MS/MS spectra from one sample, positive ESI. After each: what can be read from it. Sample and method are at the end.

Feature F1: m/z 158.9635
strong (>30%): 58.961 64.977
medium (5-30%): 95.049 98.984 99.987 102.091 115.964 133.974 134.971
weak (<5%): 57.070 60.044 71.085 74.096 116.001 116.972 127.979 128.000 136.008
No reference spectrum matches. No formula scored well. tR 703 s.

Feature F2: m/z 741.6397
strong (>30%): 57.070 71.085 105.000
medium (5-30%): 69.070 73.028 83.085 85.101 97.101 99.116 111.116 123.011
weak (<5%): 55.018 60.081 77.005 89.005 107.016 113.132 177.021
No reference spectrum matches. Ranked ion formulas (unconfirmed): C45H89O5S+, score 0.30. Fragments with one fitting formula: 111.116 C8H15+, 99.116 C7H15+, 97.101 C7H13+, 85.101 C6H13+, 83.085 C6H11+, 73.028 C3H5O2+, 71.085 C5H11+, 69.070 C5H9+, 57.070 C4H9+. tR 700 s.

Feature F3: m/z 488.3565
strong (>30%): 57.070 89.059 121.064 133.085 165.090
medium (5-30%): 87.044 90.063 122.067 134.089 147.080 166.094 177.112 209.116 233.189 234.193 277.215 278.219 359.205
[M+NH4]+ of C26H46O7, probably CC(C)(C)CC(C)(C)c1ccc(OCCOCCOCCOCCOCCOCCO)cc1. Class: Benzene and substituted derivatives. tR 712 s.
Candidates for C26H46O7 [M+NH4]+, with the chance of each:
  76% CC(C)(C)CC(C)(C)c1ccc(OCCOCCOCCOCCOCCOCCO)cc1
  24% other
Assigned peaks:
  57.070 = C4H9+ (*C(C)(C)C)
  87.044 = C4H7O2+
  121.064 = C8H9O+
  147.080 = C10H11O+
  165.090 = C10H13O2+
  209.116 = C12H17O3+
  233.189 = C16H25O+ (*CCOc1ccc(C(C)(C)CC(C)(C)C)cc1)
  359.205 = C18H31O7+ (*c1ccc(OCCOCCOCCOCCOCCOCCO)cc1)

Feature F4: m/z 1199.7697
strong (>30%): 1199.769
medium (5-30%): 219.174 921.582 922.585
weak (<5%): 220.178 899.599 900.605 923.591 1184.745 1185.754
[M+Na]+ of C73H108O12, probably Antioxidant 1010, CC(C)(C)c1cc(CCC(=O)OCC(COC(=O)CCc2cc(C(C)(C)C)c(O)c(C(C)(C)C)c2)(COC(=O)CCc2cc(C(C)(C)C)c(O)c(C(C)(C)C)c2)COC(=O)CCc2cc(C(C)(C)C)c(O)c(C(C)(C)C)c2)cc(C(C)(C)C)c1O. tR 690 s.
Candidates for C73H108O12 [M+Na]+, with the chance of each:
  72% Antioxidant 1010, CC(C)(C)c1cc(CCC(=O)OCC(COC(=O)CCc2cc(C(C)(C)C)c(O)c(C(C)(C)C)c2)(COC(=O)CCc2cc(C(C)(C)C)c(O)c(C(C)(C)C)c2)COC(=O)CCc2cc(C(C)(C)C)c(O)c(C(C)(C)C)c2)cc(C(C)(C)C)c1O
  28% other
Assigned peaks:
  219.174 = C15H23O+ (*Cc1cc(C(C)(C)C)c(O)c(C(C)(C)C)c1)
  900.605 = C54H85NaO9+•
  1185.754 = C72H106NaO12+
  1199.769 = precursor

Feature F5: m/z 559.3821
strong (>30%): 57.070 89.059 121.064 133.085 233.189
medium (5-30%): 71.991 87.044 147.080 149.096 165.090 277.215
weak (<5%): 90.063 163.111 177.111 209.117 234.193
[M+H]+ of C30H54O9, probably Anapoe-X-114, CC(C)(C)CC(C)(C)c1ccc(OCCOCCOCCOCCOCCOCCOCCOCCO)cc1. Class: Benzene and substituted derivatives. tR 708 s.
Candidates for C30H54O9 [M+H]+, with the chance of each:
  70% Anapoe-X-114, CC(C)(C)CC(C)(C)c1ccc(OCCOCCOCCOCCOCCOCCOCCOCCO)cc1
  30% other
Assigned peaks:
  57.070 = C4H9+ (*C(C)(C)C)
  87.044 = C4H7O2+
  89.059 = C4H9O2+ (*CCOCCO)
  121.064 = C8H9O+
  133.085 = C6H13O3+ (*CCOCCOCCO)
  147.080 = C10H11O+
  149.096 = C10H13O+
  165.090 = C10H13O2+
  233.189 = C16H25O+ (*CCOc1ccc(C(C)(C)CC(C)(C)C)cc1)
  277.215 = C18H29O2+ (*CCOCCOc1ccc(C(C)(C)CC(C)(C)C)cc1)

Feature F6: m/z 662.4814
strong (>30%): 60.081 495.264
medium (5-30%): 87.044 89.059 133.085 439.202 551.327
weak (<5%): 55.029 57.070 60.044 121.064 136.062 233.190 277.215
Tentative composition C35H68NO10+. The call may need more than this one scan. tR 694 s.
Assigned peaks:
  57.070 = C4H9+
  87.044 = C4H7O2+
  277.215 = C18H29O2+

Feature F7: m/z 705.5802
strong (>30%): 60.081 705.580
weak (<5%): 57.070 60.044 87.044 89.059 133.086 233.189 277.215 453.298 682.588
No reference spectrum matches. No formula scored well. Fragments with one fitting formula: 133.086 C6H13O3+, 89.059 C4H9O2+, 87.044 C4H7O2+, 60.081 C3H10N+. tR 683 s.

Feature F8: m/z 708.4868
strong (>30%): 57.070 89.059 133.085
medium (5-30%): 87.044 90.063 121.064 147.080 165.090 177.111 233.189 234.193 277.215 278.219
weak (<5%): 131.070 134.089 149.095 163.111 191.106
[M+NH4]+ of C36H66O12, probably Octoxynol-11, CC(C)(C)CC(C)(C)c1ccc(OCCOCCOCCOCCOCCOCCOCCOCCOCCOCCOCCO)cc1. Class: Benzene and substituted derivatives. tR 684 s.
Candidates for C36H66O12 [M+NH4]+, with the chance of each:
  76% Octoxynol-11, CC(C)(C)CC(C)(C)c1ccc(OCCOCCOCCOCCOCCOCCOCCOCCOCCOCCOCCO)cc1
  3% CCCCCCCCc1ccc(OCCOCCOCCOCCOCCOCCOCCOCCOCCOCCOCCO)cc1
  21% other
Assigned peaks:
  57.070 = C4H9+ (*C(C)(C)C)
  87.044 = C4H7O2+
  89.059 = C4H9O2+ (*CCOCCO)
  121.064 = C8H9O+
  131.070 = C6H11O3+
  133.085 = C6H13O3+ (*CCOCCOCCO)
  147.080 = C10H11O+
  149.095 = C10H13O+
  165.090 = C10H13O2+
  177.111 = C8H17O4+ (*CCOCCOCCOCCO)
  233.189 = C16H25O+ (*CCOc1ccc(C(C)(C)CC(C)(C)C)cc1)
  277.215 = C18H29O2+ (*CCOCCOc1ccc(C(C)(C)CC(C)(C)C)cc1)

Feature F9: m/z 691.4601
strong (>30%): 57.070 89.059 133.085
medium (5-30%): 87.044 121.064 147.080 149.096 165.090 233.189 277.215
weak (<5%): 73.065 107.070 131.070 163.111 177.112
Tentatively Octoxynol-11, CC(C)(C)CC(C)(C)c1ccc(OCCOCCOCCOCCOCCOCCOCCOCCOCCOCCOCCO)cc1 (C36H66O12, [M+H]+). tR 668 s.
Candidates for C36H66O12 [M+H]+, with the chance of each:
  53% Octoxynol-11, CC(C)(C)CC(C)(C)c1ccc(OCCOCCOCCOCCOCCOCCOCCOCCOCCOCCOCCO)cc1
  5% CCCCCCCCc1ccc(OCCOCCOCCOCCOCCOCCOCCOCCOCCOCCOCCO)cc1
  42% other
Assigned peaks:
  57.070 = C4H9+
  87.044 = C4H7O2+
  89.059 = C4H9O2+
  121.064 = C8H9O+
  133.085 = C6H13O3+
  147.080 = C10H11O+
  149.096 = C10H13O+
  165.090 = C10H13O2+
  177.112 = C8H17O4+
  233.189 = C16H25O+
  277.215 = C18H29O2+

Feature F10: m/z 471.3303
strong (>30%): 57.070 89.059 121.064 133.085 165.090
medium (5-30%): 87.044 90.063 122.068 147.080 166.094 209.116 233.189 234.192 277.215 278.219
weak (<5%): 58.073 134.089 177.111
Tentatively CC(C)(C)CC(C)(C)c1ccc(OCCOCCOCCOCCOCCOCCO)cc1 (C26H46O7, [M+H]+). Class: Benzene and substituted derivatives. tR 669 s.
Candidates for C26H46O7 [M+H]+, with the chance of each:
  55% CC(C)(C)CC(C)(C)c1ccc(OCCOCCOCCOCCOCCOCCO)cc1
  45% other
Assigned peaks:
  57.070 = C4H9+
  87.044 = C4H7O2+
  121.064 = C8H9O+
  147.080 = C10H11O+
  165.090 = C10H13O2+
  209.116 = C12H17O3+
  233.189 = C16H25O+
  277.215 = C18H29O2+

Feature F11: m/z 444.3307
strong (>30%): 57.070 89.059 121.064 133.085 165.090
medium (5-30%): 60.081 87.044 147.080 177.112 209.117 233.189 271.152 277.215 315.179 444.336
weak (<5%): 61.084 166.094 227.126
[M+NH4]+ of C24H42O6, probably CC(C)(C)CC(C)(C)c1ccc(OCCOCCOCCOCCOCCO)cc1. Class: Benzene and substituted derivatives. tR 688 s.
Candidates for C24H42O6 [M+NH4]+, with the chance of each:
  76% CC(C)(C)CC(C)(C)c1ccc(OCCOCCOCCOCCOCCO)cc1
  24% other
Assigned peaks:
  57.070 = C4H9+ (*C(C)(C)C)
  87.044 = C4H7O2+
  121.064 = C8H9O+
  147.080 = C10H11O+
  165.090 = C10H13O2+
  209.117 = C12H17O3+
  233.189 = C16H25O+ (*CCOc1ccc(C(C)(C)CC(C)(C)C)cc1)
  271.152 = C14H23O5+
  315.179 = C16H27O6+ (*c1ccc(OCCOCCOCCOCCOCCO)cc1)
  444.336 = precursor

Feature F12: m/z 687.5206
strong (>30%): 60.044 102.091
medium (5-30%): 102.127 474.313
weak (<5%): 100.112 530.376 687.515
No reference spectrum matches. No formula scored well. Fragments with one fitting formula: 102.127 C6H16N+, 102.091 C5H12NO+, 60.044 C2H6NO+. tR 715 s.

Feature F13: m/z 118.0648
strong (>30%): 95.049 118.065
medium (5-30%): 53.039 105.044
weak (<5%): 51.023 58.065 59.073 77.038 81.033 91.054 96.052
Tentative composition C8H8N+. tR 708 s.

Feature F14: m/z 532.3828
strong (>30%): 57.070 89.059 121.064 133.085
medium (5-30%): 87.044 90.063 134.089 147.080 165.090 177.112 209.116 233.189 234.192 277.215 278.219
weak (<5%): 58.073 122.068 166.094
[M+NH4]+ of C28H50O8, probably CC(C)(C)CC(C)(C)c1ccc(OCCOCCOCCOCCOCCOCCOCCO)cc1. Class: Benzene and substituted derivatives. tR 700 s.
Candidates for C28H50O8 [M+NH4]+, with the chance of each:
  78% CC(C)(C)CC(C)(C)c1ccc(OCCOCCOCCOCCOCCOCCOCCO)cc1
  22% other
Assigned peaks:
  57.070 = C4H9+ (*C(C)(C)C)
  87.044 = C4H7O2+
  121.064 = C8H9O+
  147.080 = C10H11O+
  165.090 = C10H13O2+
  209.116 = C12H17O3+
  233.189 = C16H25O+ (*CCOc1ccc(C(C)(C)CC(C)(C)C)cc1)
  277.215 = C18H29O2+ (*CCOCCOc1ccc(C(C)(C)CC(C)(C)C)cc1)

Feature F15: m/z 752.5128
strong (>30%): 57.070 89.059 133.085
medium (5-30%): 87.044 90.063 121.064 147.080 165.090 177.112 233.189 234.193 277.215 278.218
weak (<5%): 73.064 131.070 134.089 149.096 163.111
[M+NH4]+ of C38H70O13, probably CC(C)(C)CC(C)(C)c1ccc(OCCOCCOCCOCCOCCOCCOCCOCCOCCOCCOCCOCCO)cc1. Class: Benzene and substituted derivatives. tR 689 s.
Candidates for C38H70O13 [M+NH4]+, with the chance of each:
  75% CC(C)(C)CC(C)(C)c1ccc(OCCOCCOCCOCCOCCOCCOCCOCCOCCOCCOCCOCCO)cc1
  4% CCCCCCCCc1ccc(OCCOCCOCCOCCOCCOCCOCCOCCOCCOCCOCCOCCO)cc1
  21% other
Assigned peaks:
  57.070 = C4H9+ (*C(C)(C)C)
  87.044 = C4H7O2+
  89.059 = C4H9O2+ (*CCOCCO)
  121.064 = C8H9O+
  131.070 = C6H11O3+
  133.085 = C6H13O3+ (*CCOCCOCCO)
  147.080 = C10H11O+
  149.096 = C10H13O+
  165.090 = C10H13O2+
  177.112 = C8H17O4+ (*CCOCCOCCOCCO)
  233.189 = C16H25O+ (*CCOc1ccc(C(C)(C)CC(C)(C)C)cc1)
  277.215 = C18H29O2+ (*CCOCCOc1ccc(C(C)(C)CC(C)(C)C)cc1)

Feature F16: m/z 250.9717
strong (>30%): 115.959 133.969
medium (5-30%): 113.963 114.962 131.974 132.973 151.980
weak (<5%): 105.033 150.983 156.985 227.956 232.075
Reads as inorganic or metal-containing ion. tR 677 s.

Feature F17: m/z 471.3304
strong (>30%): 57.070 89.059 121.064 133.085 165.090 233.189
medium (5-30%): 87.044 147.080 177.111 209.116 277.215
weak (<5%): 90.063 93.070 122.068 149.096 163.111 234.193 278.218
Tentatively CC(C)(C)CC(C)(C)c1ccc(OCCOCCOCCOCCOCCOCCO)cc1 (C26H46O7, [M+H]+). Class: Benzene and substituted derivatives. tR 710 s.
Candidates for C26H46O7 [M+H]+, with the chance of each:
  56% CC(C)(C)CC(C)(C)c1ccc(OCCOCCOCCOCCOCCOCCO)cc1
  44% other
Assigned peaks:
  57.070 = C4H9+
  87.044 = C4H7O2+
  121.064 = C8H9O+
  147.080 = C10H11O+
  149.096 = C10H13O+
  165.090 = C10H13O2+
  209.116 = C12H17O3+
  233.189 = C16H25O+
  277.215 = C18H29O2+

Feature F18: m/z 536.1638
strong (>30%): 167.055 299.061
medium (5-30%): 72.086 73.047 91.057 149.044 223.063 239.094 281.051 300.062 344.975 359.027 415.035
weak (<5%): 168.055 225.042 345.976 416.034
Reads as siloxane background ion. tR 717 s.

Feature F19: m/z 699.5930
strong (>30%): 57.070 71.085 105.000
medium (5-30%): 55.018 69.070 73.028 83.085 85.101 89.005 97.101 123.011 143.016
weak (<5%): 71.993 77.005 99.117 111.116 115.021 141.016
Tentative composition C42H83O5S+. tR 695 s.
Assigned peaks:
  55.018 = C3H3O+
  57.070 = C4H9+
  69.070 = C5H9+
  71.085 = C5H11+
  73.028 = C3H5O2+
  77.005 = C2H5OS+
  83.085 = C6H11+
  85.101 = C6H13+
  89.005 = C3H5OS+
  97.101 = C7H13+
  105.000 = C3H5O2S+
  111.116 = C8H15+
  123.011 = C3H7O3S+
  143.016 = C6H7O2S+

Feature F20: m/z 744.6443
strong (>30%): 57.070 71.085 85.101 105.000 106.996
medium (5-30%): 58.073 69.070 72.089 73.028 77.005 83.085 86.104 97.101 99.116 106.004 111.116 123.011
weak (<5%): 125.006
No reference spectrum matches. No formula scored well. Fragments with one fitting formula: 111.116 C8H15+, 99.116 C7H15+, 97.101 C7H13+, 85.101 C6H13+, 83.085 C6H11+, 73.028 C3H5O2+, 71.085 C5H11+, 69.070 C5H9+, 57.070 C4H9+. tR 704 s.

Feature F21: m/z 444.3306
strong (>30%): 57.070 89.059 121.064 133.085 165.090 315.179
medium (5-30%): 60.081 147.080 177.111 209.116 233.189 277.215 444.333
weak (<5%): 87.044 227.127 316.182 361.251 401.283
[M+NH4]+ of C24H42O6, probably CC(C)(C)CC(C)(C)c1ccc(OCCOCCOCCOCCOCCO)cc1. Class: Benzene and substituted derivatives. tR 667 s.
Candidates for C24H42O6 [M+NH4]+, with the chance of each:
  75% CC(C)(C)CC(C)(C)c1ccc(OCCOCCOCCOCCOCCO)cc1
  25% other
Assigned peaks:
  57.070 = C4H9+ (*C(C)(C)C)
  87.044 = C4H7O2+
  121.064 = C8H9O+
  147.080 = C10H11O+
  165.090 = C10H13O2+
  209.116 = C12H17O3+
  227.127 = C12H19O4+
  233.189 = C16H25O+ (*CCOc1ccc(C(C)(C)CC(C)(C)C)cc1)
  315.179 = C16H27O6+ (*c1ccc(OCCOCCOCCOCCOCCO)cc1)
  444.333 = precursor

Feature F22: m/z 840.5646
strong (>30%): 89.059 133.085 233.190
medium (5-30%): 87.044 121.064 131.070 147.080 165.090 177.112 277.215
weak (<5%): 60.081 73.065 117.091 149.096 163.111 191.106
Likely formula C42H78O15 ([M+NH4]+, ion C42H82NO15+). tR 679 s.
Candidates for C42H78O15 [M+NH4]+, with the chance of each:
  30% Triton X-100.14, CC(C)(C)CC(C)(C)c1ccc(OCCOCCOCCOCCOCCOCCOCCOCCOCCOCCOCCOCCOCCOCCO)cc1
  15% CCCCCCCCc1ccc(OCCOCCOCCOCCOCCOCCOCCOCCOCCOCCOCCOCCOCCOCCO)cc1
  55% other
Assigned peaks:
  87.044 = C4H7O2+
  89.059 = C4H9O2+
  121.064 = C8H9O+
  131.070 = C6H11O3+
  133.085 = C6H13O3+
  147.080 = C10H11O+
  149.096 = C10H13O+
  165.090 = C10H13O2+
  177.112 = C8H17O4+
  233.190 = C16H25O+
  277.215 = C18H29O2+

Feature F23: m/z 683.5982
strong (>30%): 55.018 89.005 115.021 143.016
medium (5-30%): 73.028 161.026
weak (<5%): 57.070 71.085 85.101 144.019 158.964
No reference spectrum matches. Ranked ion formulas (unconfirmed): C42H83O4S+, score 0.11. Fragments with one fitting formula: 73.028 C3H5O2+, 55.018 C3H3O+. tR 701 s.

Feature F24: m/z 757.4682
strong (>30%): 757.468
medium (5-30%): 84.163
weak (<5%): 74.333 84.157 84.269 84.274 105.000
Ion formula C38H70NaO13+; adduct and structure open. This ion alone may not settle the call. tR 690 s.

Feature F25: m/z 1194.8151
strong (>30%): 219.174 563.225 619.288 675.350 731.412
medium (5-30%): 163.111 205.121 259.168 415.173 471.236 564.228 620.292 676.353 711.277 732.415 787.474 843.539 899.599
Tentative composition C73H112NO12+. tR 690 s.
Assigned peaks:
  163.111 = C11H15O+
  205.121 = C13H17O2+
  219.174 = C15H23O+
  259.168 = C17H23O2+
  415.173 = C23H27O7+
  471.236 = C27H35O7+
  675.350 = C40H51O9+
  731.412 = C44H59O9+
  787.474 = C48H67O9+
  843.539 = C52H75O9+
  899.599 = C56H83O9+

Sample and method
Source: Staphylococcus aureus
Mass spectrometer: Q Exactive Plus
Extract: trypsin digest in MeOH/H2O 1:1
Material: purified lipoprotein Lpl1 tryptic digest
Strain: SA113
Study: Staphylococcus aureus lipopeptides
MassIVE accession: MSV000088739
